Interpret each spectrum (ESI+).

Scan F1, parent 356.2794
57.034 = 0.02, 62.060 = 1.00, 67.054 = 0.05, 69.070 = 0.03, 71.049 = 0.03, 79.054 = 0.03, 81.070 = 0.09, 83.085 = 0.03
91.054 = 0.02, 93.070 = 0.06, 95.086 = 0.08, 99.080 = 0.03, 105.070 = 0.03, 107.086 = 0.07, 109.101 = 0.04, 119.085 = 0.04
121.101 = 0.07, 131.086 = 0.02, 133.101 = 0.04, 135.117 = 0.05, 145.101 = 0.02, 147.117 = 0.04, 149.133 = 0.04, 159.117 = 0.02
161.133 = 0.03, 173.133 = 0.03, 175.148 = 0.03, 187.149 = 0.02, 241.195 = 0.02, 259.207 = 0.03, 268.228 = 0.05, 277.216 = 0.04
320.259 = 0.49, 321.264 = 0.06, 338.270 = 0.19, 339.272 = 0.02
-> A weak lead: NAE 18:2;O2, C20H37NO4, [M+H]+. Confidence 0.79. Elutes at 232 s. Collision energy 30.
Assigned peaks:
  62.060 C2H8NO+
  67.054 C5H7+
  81.070 C6H9+
  93.070 C7H9+
  95.086 C7H11+
  107.086 C8H11+
  109.101 C8H13+
  121.101 C9H13+
  133.101 C10H13+
  135.117 C10H15+
  147.117 C11H15+
  268.228 C16H30NO2+
  320.259 C20H34NO2+
  338.270 C20H36NO3+

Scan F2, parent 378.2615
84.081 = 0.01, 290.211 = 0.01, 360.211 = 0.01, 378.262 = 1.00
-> A weak lead: NAE 18:2;O2, C20H37NO4, [M+Na]+. Another ion of the same compound would help confirm this. Confidence 0.74. Elutes at 233 s. Collision energy 30.
Assigned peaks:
  84.081 C5H10N+
  290.211 C18H28NO2+
  378.262 C20H37NNaO4+ precursor

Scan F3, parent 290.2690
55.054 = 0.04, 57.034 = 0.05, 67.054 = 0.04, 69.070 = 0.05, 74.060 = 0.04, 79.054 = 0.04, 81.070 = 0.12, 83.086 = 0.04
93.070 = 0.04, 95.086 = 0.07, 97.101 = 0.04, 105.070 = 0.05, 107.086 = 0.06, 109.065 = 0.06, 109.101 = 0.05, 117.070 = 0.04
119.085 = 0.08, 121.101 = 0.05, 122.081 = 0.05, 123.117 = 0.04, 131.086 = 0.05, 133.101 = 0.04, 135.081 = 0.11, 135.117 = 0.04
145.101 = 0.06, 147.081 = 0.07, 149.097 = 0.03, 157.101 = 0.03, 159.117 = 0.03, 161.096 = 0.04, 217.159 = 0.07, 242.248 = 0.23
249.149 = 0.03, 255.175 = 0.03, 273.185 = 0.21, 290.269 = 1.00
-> Ion formula probably C16H36NO3+. This scan alone may not settle the call. Confidence 0.83. Elutes at 233 s. Collision energy 30.
Assigned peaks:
  55.054 C4H7+
  57.034 C3H5O+
  67.054 C5H7+
  69.070 C5H9+
  74.060 C3H8NO+
  79.054 C6H7+
  81.070 C6H9+
  83.086 C6H11+
  93.070 C7H9+
  95.086 C7H11+
  97.101 C7H13+
  105.070 C8H9+
  107.086 C8H11+
  109.065 C7H9O+
  109.101 C8H13+
  119.085 C9H11+
  121.101 C9H13+
  122.081 C4H12NO3+
  123.117 C9H15+
  133.101 C10H13+
  135.117 C10H15+
  242.248 C15H32NO+
  290.269 C16H36NO3+ precursor
Possible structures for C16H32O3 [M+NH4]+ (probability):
  16-hydroxypalmitic acid, O=C(O)CCCCCCCCCCCCCCCO, p=0.07
  hydroxyhexadecanoate, CCCCCCCCCCCCCCC(O)C(=O)O, p=0.03
  none of these, p=0.90

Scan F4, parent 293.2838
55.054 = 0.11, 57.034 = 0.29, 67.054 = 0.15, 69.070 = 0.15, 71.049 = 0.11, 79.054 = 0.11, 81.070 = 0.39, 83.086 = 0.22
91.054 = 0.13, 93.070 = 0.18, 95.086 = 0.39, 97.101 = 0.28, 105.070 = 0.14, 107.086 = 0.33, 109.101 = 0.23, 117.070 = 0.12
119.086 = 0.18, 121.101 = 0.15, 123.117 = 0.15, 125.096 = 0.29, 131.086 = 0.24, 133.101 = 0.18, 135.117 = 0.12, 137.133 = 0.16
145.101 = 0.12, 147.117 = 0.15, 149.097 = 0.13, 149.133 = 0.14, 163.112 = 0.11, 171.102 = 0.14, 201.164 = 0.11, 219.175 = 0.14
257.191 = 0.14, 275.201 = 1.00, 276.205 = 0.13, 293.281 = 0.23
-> Ion formula probably C20H37O+. Confidence 0.74. The spectrum may be mixed. Elutes at 233 s. Collision energy 30.
Assigned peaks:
  55.054 C4H7+
  57.034 C3H5O+
  67.054 C5H7+
  69.070 C5H9+
  71.049 C4H7O+
  79.054 C6H7+
  81.070 C6H9+
  83.086 C6H11+
  91.054 C7H7+
  93.070 C7H9+
  95.086 C7H11+
  97.101 C7H13+
  105.070 C8H9+
  107.086 C8H11+
  109.101 C8H13+
  119.086 C9H11+
  121.101 C9H13+
  123.117 C9H15+
  125.096 C8H13O+
  133.101 C10H13+
  135.117 C10H15+
  137.133 C10H17+
  147.117 C11H15+
  149.133 C11H17+
  293.281 C20H37O+ precursor

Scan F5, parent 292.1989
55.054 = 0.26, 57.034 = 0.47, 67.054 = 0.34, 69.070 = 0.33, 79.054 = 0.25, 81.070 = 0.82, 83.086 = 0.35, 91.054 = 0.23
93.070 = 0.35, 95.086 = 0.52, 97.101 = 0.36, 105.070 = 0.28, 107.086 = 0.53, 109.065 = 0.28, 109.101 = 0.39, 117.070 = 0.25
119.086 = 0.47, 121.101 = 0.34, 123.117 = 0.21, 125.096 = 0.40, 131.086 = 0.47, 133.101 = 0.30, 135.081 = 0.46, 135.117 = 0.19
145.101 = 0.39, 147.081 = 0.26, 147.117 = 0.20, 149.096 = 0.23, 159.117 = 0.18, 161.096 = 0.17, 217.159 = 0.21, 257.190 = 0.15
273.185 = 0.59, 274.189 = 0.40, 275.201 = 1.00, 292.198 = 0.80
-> Ion formula probably C18H27O3+. The selected precursor is its M+1 isotope peak. Confidence 0.61. Elutes at 234 s. Collision energy 30.

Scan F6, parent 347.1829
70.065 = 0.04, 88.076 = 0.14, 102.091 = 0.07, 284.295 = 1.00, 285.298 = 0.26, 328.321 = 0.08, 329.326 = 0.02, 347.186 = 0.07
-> Ion formula C18H28NaO5+; adduct and structure open. This scan alone may not settle the call. The spectrum may be mixed. Elutes at 235 s. Collision energy 30.

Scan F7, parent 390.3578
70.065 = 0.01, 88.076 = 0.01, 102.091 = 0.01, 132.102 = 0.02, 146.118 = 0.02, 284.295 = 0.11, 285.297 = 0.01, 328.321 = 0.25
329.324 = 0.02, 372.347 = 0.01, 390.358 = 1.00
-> [M+H]+ of C22H47NO4; a weak lead is CCCCCCCCCCCCCCN(CCOCCO)CCOCCO or something close to it. Confidence 0.52. Elutes at 235 s. Collision energy 30.
Assigned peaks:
  70.065 C4H8N+
  88.076 C4H10NO+
  132.102 C6H14NO2+
  146.118 C7H16NO2+
  284.295 C18H38NO+
  328.321 C20H42NO2+
  372.347 C22H46NO3+
  390.358 C22H48NO4+ precursor
Possible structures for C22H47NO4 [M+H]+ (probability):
  CCCCCCCCCCCCCCN(CCOCCO)CCOCCO, p=0.52
  none of these, p=0.48

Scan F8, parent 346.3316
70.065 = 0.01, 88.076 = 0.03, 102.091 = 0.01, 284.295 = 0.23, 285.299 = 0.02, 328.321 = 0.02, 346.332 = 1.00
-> [M+H]+ of C20H43NO3; a weak lead is 2-[2-(2-hydroxyethoxy)ethyl-tetradecylamino]ethanol, CCCCCCCCCCCCCCN(CCO)CCOCCO or something close to it. Confidence 0.53. Elutes at 236 s. Collision energy 30.
Assigned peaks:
  88.076 C4H10NO+
  102.091 C5H12NO+
  284.295 C18H38NO+
  328.321 C20H42NO2+
  346.332 C20H44NO3+ precursor
Possible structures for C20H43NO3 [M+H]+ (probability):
  2-[2-(2-hydroxyethoxy)ethyl-tetradecylamino]ethanol, CCCCCCCCCCCCCCN(CCO)CCOCCO, p=0.53
  none of these, p=0.47

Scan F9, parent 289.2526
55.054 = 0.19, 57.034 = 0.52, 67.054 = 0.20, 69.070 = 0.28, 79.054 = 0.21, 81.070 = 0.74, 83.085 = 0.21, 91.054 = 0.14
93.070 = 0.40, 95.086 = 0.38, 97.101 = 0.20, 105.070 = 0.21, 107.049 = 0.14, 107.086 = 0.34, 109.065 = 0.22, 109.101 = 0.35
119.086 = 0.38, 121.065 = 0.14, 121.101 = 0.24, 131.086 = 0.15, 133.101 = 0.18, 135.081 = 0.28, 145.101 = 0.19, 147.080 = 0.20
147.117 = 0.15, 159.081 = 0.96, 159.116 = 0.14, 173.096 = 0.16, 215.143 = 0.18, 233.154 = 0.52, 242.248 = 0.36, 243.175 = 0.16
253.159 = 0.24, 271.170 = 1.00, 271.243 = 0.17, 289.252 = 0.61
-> Ion C20H33O+, likely [M+H]+ of C20H32O; structure open. Confidence 0.76. The spectrum may be mixed. Elutes at 237 s. Collision energy 30.
Assigned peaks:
  55.054 C4H7+
  57.034 C3H5O+
  67.054 C5H7+
  69.070 C5H9+
  79.054 C6H7+
  81.070 C6H9+
  83.085 C6H11+
  91.054 C7H7+
  93.070 C7H9+
  95.086 C7H11+
  97.101 C7H13+
  105.070 C8H9+
  107.049 C7H7O+
  107.086 C8H11+
  109.065 C7H9O+
  109.101 C8H13+
  119.086 C9H11+
  121.065 C8H9O+
  121.101 C9H13+
  131.086 C10H11+
  133.101 C10H13+
  135.081 C9H11O+
  145.101 C11H13+
  147.080 C10H11O+
  147.117 C11H15+
  159.116 C12H15+
  271.243 C20H31+
  289.252 C20H33O+ precursor

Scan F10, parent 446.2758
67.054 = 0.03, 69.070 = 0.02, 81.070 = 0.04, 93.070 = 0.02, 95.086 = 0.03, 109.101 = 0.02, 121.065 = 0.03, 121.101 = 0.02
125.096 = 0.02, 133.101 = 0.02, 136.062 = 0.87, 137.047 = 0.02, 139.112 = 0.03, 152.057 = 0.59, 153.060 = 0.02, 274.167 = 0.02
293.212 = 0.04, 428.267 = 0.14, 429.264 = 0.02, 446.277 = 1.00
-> Losses from the precursor: H2O to 428.267. Ranked ion formulas (unconfirmed): C23H36N5O4+ (89% of fragment height). The first would be C23H35N5O4 as [M+H]+. Assuming C23H36N5O4+: main product ions: 428.267 C23H34N5O3+, 152.057 C5H6N5O+, 136.062 C5H6N5+, 81.070 C6H9+. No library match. Elutes at 237 s. Collision energy 30.

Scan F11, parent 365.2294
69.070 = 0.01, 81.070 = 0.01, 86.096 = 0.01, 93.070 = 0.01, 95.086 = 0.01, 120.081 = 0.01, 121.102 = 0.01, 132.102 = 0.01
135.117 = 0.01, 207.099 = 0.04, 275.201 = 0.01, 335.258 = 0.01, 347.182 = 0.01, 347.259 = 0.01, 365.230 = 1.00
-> By mass alone: 135.117 C10H15+, 132.102 C6H14NO2+, 120.081 C8H10N+, 95.086 C7H11+, 93.070 C7H9+, 86.096 C5H12N+, 81.070 C6H9+, 69.070 C5H9+. Possible markers: 120.081 (phenylalanine immonium), 86.096 (leucine or isoleucine immonium). Formula: undetermined. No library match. Elutes at 238 s. Collision energy 30.

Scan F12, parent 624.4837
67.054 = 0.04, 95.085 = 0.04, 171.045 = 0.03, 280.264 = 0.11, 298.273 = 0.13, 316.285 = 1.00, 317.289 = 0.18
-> Ranked ion formulas (unconfirmed): C36H66NO7+ (84% of fragment height). Assuming C36H66NO7+: main product ions: 316.285 C18H38NO3+, 298.273 C18H36NO2+, 280.264 C18H34NO+, 95.085 C7H11+. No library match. Elutes at 238 s. Collision energy 30.

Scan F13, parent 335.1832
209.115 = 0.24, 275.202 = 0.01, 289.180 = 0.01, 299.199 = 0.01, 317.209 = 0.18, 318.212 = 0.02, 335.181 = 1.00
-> Ion formula probably C17H28NaO5+. The call may need more than this one scan. Confidence 0.56. The spectrum may be mixed. Elutes at 238 s. Collision energy 30.
Assigned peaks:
  209.115 C10H18NaO3+
  335.181 C17H28NaO5+ precursor

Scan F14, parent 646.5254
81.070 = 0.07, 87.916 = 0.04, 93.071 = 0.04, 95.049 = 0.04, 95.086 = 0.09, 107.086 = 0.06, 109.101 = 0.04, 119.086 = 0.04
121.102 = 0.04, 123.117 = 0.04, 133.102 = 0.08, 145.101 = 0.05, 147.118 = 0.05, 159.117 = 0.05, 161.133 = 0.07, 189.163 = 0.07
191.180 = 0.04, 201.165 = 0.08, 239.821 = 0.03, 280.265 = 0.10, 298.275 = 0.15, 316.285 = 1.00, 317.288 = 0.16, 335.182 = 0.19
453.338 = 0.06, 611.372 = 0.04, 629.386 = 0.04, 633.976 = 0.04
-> By mass alone: 161.133 C12H17+, 133.102 C10H13+, 107.086 C8H11+, 95.086 C7H11+, 81.070 C6H9+. Formula: undetermined. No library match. Elutes at 239 s. Collision energy 30.

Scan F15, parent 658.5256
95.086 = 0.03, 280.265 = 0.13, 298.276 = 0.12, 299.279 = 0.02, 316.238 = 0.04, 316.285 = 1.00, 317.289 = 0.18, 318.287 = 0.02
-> Probably HexCer 31:1;O2, C37H71NO8, as [M+H]+. Confidence 0.72. Elutes at 239 s. Collision energy 30.
Assigned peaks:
  316.285 C18H38NO3+

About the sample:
Sample origin: Medicago sativa (alfalfa silage)
Acquired on: Thermo Orbitrap Exploris 120
Study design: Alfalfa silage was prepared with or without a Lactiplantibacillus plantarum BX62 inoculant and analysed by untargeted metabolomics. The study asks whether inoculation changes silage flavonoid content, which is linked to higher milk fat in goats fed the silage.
Material: alfalfa silage
Method: positive mode
Treatment: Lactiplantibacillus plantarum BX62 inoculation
Sample metadata: sample source: BX62 Silage; factor: BX62 inoculation
Study: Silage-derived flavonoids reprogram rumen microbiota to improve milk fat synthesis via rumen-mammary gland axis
